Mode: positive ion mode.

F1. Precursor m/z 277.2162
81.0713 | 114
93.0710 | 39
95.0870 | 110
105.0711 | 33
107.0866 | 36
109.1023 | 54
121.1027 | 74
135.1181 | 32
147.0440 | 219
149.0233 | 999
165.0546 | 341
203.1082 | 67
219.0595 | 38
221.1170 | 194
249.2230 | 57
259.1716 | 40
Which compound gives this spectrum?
The ion is C18H29O2+. This scan alone may not settle the call. Some main peaks are unassigned, so the spectrum may be mixed. tR 309 s.

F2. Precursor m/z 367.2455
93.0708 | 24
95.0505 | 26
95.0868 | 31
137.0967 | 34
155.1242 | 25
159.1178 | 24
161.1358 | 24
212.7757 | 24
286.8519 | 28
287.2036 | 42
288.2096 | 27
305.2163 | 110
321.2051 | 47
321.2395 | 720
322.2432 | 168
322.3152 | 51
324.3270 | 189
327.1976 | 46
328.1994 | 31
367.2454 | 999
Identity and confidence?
Best ion formula, uncertain: C19H36NaO5+. Another ion of the same compound would help confirm this. tR 309 s.

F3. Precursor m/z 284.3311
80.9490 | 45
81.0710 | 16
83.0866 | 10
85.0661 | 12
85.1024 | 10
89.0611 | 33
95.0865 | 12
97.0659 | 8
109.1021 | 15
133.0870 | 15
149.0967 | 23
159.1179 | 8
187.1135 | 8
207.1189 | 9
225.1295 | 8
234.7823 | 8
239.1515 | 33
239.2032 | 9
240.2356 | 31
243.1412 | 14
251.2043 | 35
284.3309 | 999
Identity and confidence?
Best ion formula, uncertain: C19H42N+. This spectrum alone may not be enough to confirm it. tR 309 s.

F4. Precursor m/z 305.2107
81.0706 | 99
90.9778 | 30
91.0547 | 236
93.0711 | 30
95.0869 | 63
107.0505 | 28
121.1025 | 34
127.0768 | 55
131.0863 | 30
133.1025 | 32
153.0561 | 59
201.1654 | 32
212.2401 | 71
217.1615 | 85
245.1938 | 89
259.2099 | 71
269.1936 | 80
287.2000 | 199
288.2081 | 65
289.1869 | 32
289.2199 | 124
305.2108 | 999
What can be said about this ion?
The ion is C19H29O3+. This scan alone may not settle the call. tR 310 s.

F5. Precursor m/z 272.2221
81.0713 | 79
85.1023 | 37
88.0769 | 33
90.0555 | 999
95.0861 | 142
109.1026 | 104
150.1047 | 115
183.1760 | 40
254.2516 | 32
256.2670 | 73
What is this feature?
Ion C15H30NO3+, likely [M+H]+ of C15H29NO3; structure open. Class: Carboxylic acids and derivatives. This scan alone may not settle the call. Estimated probability 0.92. tR 310 s.
Chance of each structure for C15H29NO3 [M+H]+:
- 2-(dodecanoylamino)propanoic acid, CCCCCCCCCCCC(=O)NC(C)C(=O)O (0.18)
- 3-(dodecanoylamino)propanoic acid, CCCCCCCCCCCC(=O)NCCC(=O)O (0.10)
- N-Dodecanoyl-N-methylglycine, CCCCCCCCCCCC(=O)N(C)CC(=O)O (0.03)
- none of these (0.69)
Annotated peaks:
- 90.0555: C3H8NO2+ (C12H22O lost)
- 95.0861: C7H11+ (C8H19NO3 lost)
- 109.1026: C8H13+ (C7H17NO3 lost)
- 183.1760: C12H23O+ (C3H7NO2 lost)

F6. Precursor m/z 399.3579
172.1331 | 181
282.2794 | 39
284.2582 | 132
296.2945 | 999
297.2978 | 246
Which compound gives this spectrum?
The ion is C23H47N2O3+. This scan alone may not settle the call. tR 310 s.

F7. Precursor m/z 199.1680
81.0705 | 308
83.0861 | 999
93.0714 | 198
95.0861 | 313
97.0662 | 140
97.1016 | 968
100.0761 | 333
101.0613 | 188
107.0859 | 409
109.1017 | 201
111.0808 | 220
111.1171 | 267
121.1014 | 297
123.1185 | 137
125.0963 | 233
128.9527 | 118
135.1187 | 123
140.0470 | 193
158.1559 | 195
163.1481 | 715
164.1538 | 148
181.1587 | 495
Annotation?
Ion C12H23O2+, likely [M+H]+ of C12H22O2; structure open. Estimated probability 0.81. tR 311 s.
Annotated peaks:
- 81.0705: C6H9+ (C6H14O2 lost)
- 83.0861: C6H11+ (C6H12O2 lost)
- 95.0861: C7H11+ (C5H12O2 lost)
- 97.0662: C6H9O+ (C6H14O lost)
- 97.1016: C7H13+ (C5H10O2 lost)
- 107.0859: C8H11+ (C4H12O2 lost)
- 109.1017: C8H13+ (C4H10O2 lost)
- 111.0808: C7H11O+ (C5H12O lost)
- 111.1171: C8H15+ (C4H8O2 lost)
- 121.1014: C9H13+ (C3H10O2 lost)
- 125.0963: C8H13O+ (C4H10O lost)
- 163.1481: C12H19+ (2 H2O lost)
- 181.1587: C12H21O+ (H2O lost)

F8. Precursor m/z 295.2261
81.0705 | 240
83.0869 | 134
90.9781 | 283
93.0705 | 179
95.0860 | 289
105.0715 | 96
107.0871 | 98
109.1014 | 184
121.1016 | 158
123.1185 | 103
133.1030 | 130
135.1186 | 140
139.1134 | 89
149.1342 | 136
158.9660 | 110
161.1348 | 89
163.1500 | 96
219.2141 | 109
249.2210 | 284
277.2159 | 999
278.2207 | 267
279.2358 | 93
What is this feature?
The ion is C18H31O3+. tR 312 s.

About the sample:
Source given for the study: environmental samples
Mass spectrometer: Q-Exactive
Preparation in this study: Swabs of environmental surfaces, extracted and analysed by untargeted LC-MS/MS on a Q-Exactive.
Setting: human habitat
Material: environmental swab
Project: MS Human Habitat Group 2
